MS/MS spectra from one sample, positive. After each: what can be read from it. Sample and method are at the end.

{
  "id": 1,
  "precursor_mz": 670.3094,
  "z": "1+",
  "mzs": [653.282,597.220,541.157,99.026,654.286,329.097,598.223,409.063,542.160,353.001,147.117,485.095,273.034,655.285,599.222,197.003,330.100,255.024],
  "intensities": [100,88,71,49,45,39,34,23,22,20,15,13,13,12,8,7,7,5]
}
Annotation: Neutral losses: NH3 to 653.282. By mass alone: 147.117 C11H15+. RT 479 s.

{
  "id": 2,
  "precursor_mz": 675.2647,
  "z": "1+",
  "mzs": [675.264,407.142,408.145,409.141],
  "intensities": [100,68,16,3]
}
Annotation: Best ion formula, uncertain: C33H50KO8P2+. Another ion of the same compound would help confirm this. RT 480 s.

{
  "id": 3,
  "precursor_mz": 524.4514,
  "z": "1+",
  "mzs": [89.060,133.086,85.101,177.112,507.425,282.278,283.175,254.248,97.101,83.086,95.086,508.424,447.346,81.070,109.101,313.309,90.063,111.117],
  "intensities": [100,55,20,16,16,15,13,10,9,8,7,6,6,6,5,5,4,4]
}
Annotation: Tentatively CCCCCCCCCCCCCCCCOCCOCCOCCOCCOCCOCCO or a related isomer (C28H58O7, [M+NH4]+). RT 482 s.
Fragment ions: m/z 81.070 C6H9+; m/z 83.086 C6H11+; m/z 85.101 C6H13+; m/z 95.086 C7H11+; m/z 97.101 C7H13+; m/z 109.101 C8H13+; m/z 111.117 C8H15+; m/z 254.248 C16H32NO+; m/z 282.278 C18H36NO+; m/z 283.175 C12H27O7+; m/z 507.425 C28H59O7+; m/z 508.424 C27H58NO7+
Ranked candidates for C28H58O7 [M+NH4]+: CCCCCCCCCCCCCCCCOCCOCCOCCOCCOCCOCCO (56%); other (44%)

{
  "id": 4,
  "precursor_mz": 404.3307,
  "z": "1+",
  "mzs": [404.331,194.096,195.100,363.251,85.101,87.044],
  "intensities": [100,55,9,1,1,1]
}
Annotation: Tentative formulas, best first: C29H42N+ (score 0.41, explains 62%). RT 482 s.

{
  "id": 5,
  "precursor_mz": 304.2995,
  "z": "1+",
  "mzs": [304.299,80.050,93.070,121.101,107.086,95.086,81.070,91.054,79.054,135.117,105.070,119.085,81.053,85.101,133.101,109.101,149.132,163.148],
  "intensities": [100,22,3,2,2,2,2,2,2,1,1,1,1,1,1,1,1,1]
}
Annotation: [M]+ of C21H38N; probably Cetylpyridinium, CCCCCCCCCCCCCCCC[n+]1ccccc1 or a near isomer. RT 482 s.
Fragment ions: m/z 79.054 C6H7+; m/z 80.050 C5H6N+; m/z 81.070 C6H9+; m/z 91.054 C7H7+; m/z 93.070 C7H9+; m/z 95.086 C7H11+; m/z 105.070 C8H9+; m/z 107.086 C8H11+; m/z 119.085 C9H11+; m/z 304.299 C21H38N+ (precursor)
Ranked candidates for C21H38N [M]+: Cetylpyridinium, CCCCCCCCCCCCCCCC[n+]1ccccc1 (89%); other (11%)

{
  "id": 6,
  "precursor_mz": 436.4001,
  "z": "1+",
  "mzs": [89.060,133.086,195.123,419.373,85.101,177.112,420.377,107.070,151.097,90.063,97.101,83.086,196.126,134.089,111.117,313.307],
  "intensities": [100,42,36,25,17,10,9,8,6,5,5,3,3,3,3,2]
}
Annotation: [M+NH4]+ of C24H50O5; probably 2-[2-[2-(2-hexadecoxyethoxy)ethoxy]ethoxy]ethanol, CCCCCCCCCCCCCCCCOCCOCCOCCOCCO or a near isomer. Likely class: Organooxygen compounds. RT 484 s.
Fragment ions: m/z 85.101 C6H13+; m/z 97.101 C7H13+; m/z 107.070 C4H11O3+; m/z 151.097 C6H15O4+; m/z 195.123 C8H19O5+; m/z 419.373 C24H51O5+
Ranked candidates for C24H50O5 [M+NH4]+: 2-[2-[2-(2-hexadecoxyethoxy)ethoxy]ethoxy]ethanol, CCCCCCCCCCCCCCCCOCCOCCOCCOCCO (72%); other (28%)

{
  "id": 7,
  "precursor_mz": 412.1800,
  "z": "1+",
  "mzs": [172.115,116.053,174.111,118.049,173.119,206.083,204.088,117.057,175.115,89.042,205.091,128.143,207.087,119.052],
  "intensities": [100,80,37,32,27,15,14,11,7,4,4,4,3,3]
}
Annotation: No annotation. RT 487 s.

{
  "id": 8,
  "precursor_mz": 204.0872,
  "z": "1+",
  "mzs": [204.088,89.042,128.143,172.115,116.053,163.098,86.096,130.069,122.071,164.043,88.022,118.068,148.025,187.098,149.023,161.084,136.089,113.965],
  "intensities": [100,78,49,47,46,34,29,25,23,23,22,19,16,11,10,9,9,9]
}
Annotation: Neutral losses: C4H8 to 148.025. Tentative formulas, best first: C9H18NS2+ (score 0.54, explains 57%). If right, neutral C9H17NS2, [M+H]+. Assuming C9H18NS2+: main product ions: 172.115 C9H18NS+, 148.025 C5H10NS2+, 130.069 C6H12NS+, 128.143 C8H18N+, 118.068 C5H12NS+, 116.053 C5H10NS+, 89.042 C4H9S+, 88.022 C3H6NS+, 86.096 C5H12N+. RT 487 s.

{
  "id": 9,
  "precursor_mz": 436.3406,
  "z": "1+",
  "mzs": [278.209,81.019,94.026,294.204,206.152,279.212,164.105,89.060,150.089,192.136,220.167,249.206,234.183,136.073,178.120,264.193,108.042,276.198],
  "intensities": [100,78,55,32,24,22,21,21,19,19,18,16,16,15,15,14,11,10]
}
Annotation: By mass alone: 89.060 C4H9O2+. RT 489 s.

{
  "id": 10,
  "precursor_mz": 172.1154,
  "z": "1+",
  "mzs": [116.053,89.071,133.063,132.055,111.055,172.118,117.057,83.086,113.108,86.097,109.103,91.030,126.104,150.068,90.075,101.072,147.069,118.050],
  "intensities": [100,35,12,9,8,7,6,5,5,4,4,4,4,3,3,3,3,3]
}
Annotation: Best ion formula, uncertain: C9H18NS+. RT 489 s.
Fragment ions: m/z 83.086 C6H11+; m/z 86.097 C5H12N+; m/z 116.053 C5H10NS+

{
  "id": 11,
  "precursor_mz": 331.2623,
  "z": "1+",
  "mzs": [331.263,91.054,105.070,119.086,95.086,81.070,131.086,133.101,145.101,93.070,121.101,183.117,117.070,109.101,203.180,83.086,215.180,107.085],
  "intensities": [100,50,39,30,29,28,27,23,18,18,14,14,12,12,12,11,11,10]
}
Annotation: Likely formula C22H34O2 ([M+H]+, ion C22H35O2+). RT 490 s.
Fragment ions: m/z 81.070 C6H9+; m/z 83.086 C6H11+; m/z 91.054 C7H7+; m/z 93.070 C7H9+; m/z 95.086 C7H11+; m/z 105.070 C8H9+; m/z 107.085 C8H11+; m/z 109.101 C8H13+; m/z 117.070 C9H9+; m/z 119.086 C9H11+; m/z 131.086 C10H11+; m/z 133.101 C10H13+; m/z 145.101 C11H13+; m/z 203.180 C15H23+; m/z 215.180 C16H23+; m/z 331.263 C22H35O2+ (precursor)

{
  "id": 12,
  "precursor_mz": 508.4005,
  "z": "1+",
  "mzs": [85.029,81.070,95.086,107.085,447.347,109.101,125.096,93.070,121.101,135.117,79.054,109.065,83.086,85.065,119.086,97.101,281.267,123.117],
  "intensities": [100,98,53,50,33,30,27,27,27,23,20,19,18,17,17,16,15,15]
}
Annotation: Likely formula C30H50O5 ([M+NH4]+, ion C30H54NO5+). RT 490 s.
Fragment ions: m/z 79.054 C6H7+; m/z 81.070 C6H9+; m/z 83.086 C6H11+; m/z 85.029 C4H5O2+; m/z 85.065 C5H9O+; m/z 93.070 C7H9+; m/z 95.086 C7H11+; m/z 97.101 C7H13+; m/z 107.085 C8H11+; m/z 109.065 C7H9O+; m/z 109.101 C8H13+; m/z 119.086 C9H11+; m/z 125.096 C8H13O+; m/z 447.347 C28H47O4+

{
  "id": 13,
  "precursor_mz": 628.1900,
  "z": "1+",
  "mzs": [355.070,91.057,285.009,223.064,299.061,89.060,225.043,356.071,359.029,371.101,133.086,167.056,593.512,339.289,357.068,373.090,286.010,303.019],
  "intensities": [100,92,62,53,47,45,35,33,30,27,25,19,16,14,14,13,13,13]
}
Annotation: Reads as siloxane background ion. RT 492 s.

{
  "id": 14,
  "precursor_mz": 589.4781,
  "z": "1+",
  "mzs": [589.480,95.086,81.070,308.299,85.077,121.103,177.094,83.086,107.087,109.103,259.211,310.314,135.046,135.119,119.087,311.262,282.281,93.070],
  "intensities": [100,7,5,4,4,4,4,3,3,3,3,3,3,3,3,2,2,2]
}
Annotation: Best ion formula, uncertain: C35H66NaO5+. This scan alone may not settle the call. RT 492 s.

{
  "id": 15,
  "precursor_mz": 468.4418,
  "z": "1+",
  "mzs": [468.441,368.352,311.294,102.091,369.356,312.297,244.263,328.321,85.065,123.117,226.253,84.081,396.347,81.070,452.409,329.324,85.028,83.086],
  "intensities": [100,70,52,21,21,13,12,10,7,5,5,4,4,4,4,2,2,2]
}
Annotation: Tentatively CCCCCCCCCCCCCCCCCC(=O)OCCN1C(C)(C)CC(O)CC1(C)C or a related isomer (C29H57NO3, [M+H]+). RT 493 s.
Fragment ions: m/z 81.070 C6H9+; m/z 84.081 C5H10N+; m/z 85.065 C5H9O+; m/z 102.091 C5H12NO+; m/z 226.253 C15H32N+; m/z 244.263 C15H34NO+; m/z 311.294 C20H39O2+; m/z 328.321 C20H42NO2+; m/z 368.352 C23H46NO2+; m/z 396.347 C24H46NO3+; m/z 452.409 C28H54NO3+; m/z 468.441 C29H58NO3+ (precursor)
Ranked candidates for C29H57NO3 [M+H]+: CCCCCCCCCCCCCCCCCC(=O)OCCN1C(C)(C)CC(O)CC1(C)C (61%); other (39%)

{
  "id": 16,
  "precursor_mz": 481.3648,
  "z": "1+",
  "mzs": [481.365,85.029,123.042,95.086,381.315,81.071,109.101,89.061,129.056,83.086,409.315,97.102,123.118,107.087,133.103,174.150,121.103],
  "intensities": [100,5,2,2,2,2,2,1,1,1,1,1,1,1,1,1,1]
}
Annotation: Best ion formula, uncertain: C30H50NaO3+. RT 494 s.
Fragment ions: m/z 81.071 C6H9+; m/z 83.086 C6H11+; m/z 85.029 C4H5O2+; m/z 95.086 C7H11+; m/z 97.102 C7H13+; m/z 109.101 C8H13+; m/z 123.042 C5H8NaO2+; m/z 481.365 C30H50NaO3+ (precursor)

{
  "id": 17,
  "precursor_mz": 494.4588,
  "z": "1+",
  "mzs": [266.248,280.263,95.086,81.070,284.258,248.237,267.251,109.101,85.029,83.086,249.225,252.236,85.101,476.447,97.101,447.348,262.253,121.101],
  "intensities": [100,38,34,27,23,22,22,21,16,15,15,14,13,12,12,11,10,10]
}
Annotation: Likely formula C31H61NO4 ([M+H-H2O]+, ion C31H60NO3+). RT 495 s.
Fragment ions: m/z 81.070 C6H9+; m/z 83.086 C6H11+; m/z 85.029 C4H5O2+; m/z 85.101 C6H13+; m/z 95.086 C7H11+; m/z 97.101 C7H13+; m/z 109.101 C8H13+; m/z 248.237 C17H30N+; m/z 262.253 C18H32N+; m/z 266.248 C17H32NO+; m/z 280.263 C18H34NO+; m/z 284.258 C17H34NO2+; m/z 476.447 C31H58NO2+

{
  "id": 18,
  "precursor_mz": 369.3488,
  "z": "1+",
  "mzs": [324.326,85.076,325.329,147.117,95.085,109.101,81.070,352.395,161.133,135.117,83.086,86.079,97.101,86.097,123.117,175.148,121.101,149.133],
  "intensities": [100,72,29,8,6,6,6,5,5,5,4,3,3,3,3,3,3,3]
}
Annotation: By mass alone: 147.117 C11H15+, 109.101 C8H13+, 95.085 C7H11+, 85.076 C4H9N2+, 81.070 C6H9+. Tentative formulas, best first: C22H45N2O2+ (score 0.16, explains 84%). RT 497 s.

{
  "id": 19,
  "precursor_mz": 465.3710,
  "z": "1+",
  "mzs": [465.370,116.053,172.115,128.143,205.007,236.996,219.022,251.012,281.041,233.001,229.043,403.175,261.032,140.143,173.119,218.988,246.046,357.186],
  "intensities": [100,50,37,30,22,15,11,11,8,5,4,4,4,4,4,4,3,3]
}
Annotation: By mass alone: 140.143 C9H18N+, 128.143 C8H18N+. RT 498 s.

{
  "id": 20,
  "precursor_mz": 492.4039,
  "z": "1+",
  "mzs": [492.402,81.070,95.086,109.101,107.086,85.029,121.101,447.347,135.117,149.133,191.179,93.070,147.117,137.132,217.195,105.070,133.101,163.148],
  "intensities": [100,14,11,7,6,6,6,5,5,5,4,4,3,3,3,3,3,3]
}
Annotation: Likely formula C30H50O4 ([M+NH4]+, ion C30H54NO4+). Likely class: Prenol lipids. RT 498 s.
Fragment ions: m/z 81.070 C6H9+; m/z 85.029 C4H5O2+; m/z 93.070 C7H9+; m/z 95.086 C7H11+; m/z 105.070 C8H9+; m/z 107.086 C8H11+; m/z 109.101 C8H13+; m/z 133.101 C10H13+; m/z 137.132 C10H17+; m/z 147.117 C11H15+; m/z 163.148 C12H19+; m/z 191.179 C14H23+; m/z 217.195 C16H25+; m/z 447.347 C28H47O4+; m/z 492.402 C30H54NO4+ (precursor)
Ranked candidates for C30H50O4 [M+NH4]+: eichlerianic acid, C=C(C)C1CCC2(C)C(CCC3C(C4(C)CCC(C(C)(C)O)O4)CCC32C)C1(C)CCC(=O)O (34%); CC(C)=CCCC(C)=CCCC(C)=CCCC=C(C)CC=CC1(C)CCC(C(C)(C)OO)OO1 (5%); C=C(C)C(=O)CCC(C)(O)C1CCC2(C)C1C(O)CC1C3(C)CCC(O)C(C)(C)C3CCC12C (5%); other (56%)

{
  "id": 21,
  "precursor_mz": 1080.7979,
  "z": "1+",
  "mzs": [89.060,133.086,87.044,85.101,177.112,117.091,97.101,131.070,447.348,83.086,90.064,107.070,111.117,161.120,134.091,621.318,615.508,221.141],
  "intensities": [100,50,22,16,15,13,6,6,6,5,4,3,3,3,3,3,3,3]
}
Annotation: Likely formula C54H110O19 ([M+NH4]+, ion C54H114NO19+). RT 498 s.
Fragment ions: m/z 83.086 C6H11+; m/z 85.101 C6H13+; m/z 87.044 C4H7O2+; m/z 89.060 C4H9O2+; m/z 97.101 C7H13+; m/z 117.091 C6H13O2+; m/z 131.070 C6H11O3+; m/z 133.086 C6H13O3+; m/z 177.112 C8H17O4+; m/z 447.348 C28H47O4+
Ranked candidates for C54H110O19 [M+NH4]+: CCCCCCCCCCCCCCCCCCOCCOCCOCCOCCOCCOCCOCCOCCOCCOCCOCCOCCOCCOCCOCCOCCOCCOCCO (48%); other (52%)

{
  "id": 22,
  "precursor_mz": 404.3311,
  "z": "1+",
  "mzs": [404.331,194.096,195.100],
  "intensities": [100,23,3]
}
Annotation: Best ion formula, uncertain: C29H42N+. RT 499 s.
Fragment ions: m/z 194.096 C14H12N+; m/z 404.331 C29H42N+ (precursor)

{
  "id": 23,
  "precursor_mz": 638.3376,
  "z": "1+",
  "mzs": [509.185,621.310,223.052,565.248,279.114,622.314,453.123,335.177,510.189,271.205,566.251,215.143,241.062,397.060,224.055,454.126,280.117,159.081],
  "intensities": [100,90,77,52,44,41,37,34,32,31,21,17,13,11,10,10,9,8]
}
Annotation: Tentatively CC(C)(C)c1ccc(OP2OCC3(CO2)COP(=O)(Oc2ccc(C(C)(C)C)cc2C(C)(C)C)OC3)c(C(C)(C)C)c1 (C33H50O7P2, [M+NH4]+). RT 500 s.
Fragment ions: m/z 159.081 C11H11O+; m/z 215.143 C15H19O+; m/z 223.052 C11H12O3P+; m/z 241.062 C11H14O4P+; m/z 271.205 C19H27O+; m/z 279.114 C15H20O3P+; m/z 335.177 C19H28O3P+; m/z 397.060 C17H19O7P2+; m/z 453.123 C21H27O7P2+; m/z 509.185 C25H35O7P2+; m/z 565.248 C29H43O7P2+; m/z 621.310 C33H51O7P2+
Ranked candidates for C33H50O7P2 [M+NH4]+: CC(C)(C)c1ccc(OP2OCC3(CO2)COP(=O)(Oc2ccc(C(C)(C)C)cc2C(C)(C)C)OC3)c(C(C)(C)C)c1 (55%); other (45%)

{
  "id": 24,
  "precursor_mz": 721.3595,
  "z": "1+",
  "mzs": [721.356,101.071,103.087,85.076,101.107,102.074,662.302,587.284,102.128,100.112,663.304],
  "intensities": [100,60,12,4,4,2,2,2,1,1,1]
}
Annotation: By mass alone: 103.087 C4H11N2O+, 101.107 C5H13N2+, 101.071 C4H9N2O+, 85.076 C4H9N2+. RT 501 s.

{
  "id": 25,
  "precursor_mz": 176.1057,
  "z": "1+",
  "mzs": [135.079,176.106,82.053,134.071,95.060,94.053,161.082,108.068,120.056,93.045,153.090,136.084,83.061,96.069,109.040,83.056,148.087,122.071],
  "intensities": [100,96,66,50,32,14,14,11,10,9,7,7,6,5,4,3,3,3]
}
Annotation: By mass alone: 134.071 C7H8N3+. RT 502 s.

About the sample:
The study covers: Homo sapiens, Propionibacterium acnes
Instrument: Q Exactive
Preparation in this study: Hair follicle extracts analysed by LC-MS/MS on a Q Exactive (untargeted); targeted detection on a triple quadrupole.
Data set: hair follicles propimycin detection
Repository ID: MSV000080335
